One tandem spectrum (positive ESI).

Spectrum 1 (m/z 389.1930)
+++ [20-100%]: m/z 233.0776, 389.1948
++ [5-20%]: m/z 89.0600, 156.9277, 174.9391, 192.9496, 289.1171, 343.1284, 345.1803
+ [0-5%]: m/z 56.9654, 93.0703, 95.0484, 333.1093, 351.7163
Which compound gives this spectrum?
Tentative composition C20H30NaO6+. A better scan would help confirm this. tR 285 s.

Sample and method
Organism: Homo sapiens
Instrument: Q Exactive
Study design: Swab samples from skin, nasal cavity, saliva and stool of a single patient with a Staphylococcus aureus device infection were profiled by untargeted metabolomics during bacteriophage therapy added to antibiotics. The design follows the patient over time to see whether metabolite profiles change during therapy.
Time: day 15
Treatment: bacteriophage therapy with antibiotics
Method: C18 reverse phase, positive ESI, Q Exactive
Extract: ethanol-water (1:1)
Material: nasal cavity swab
Clinical group: Staphylococcus aureus device infection
Dataset: Bacteriophage
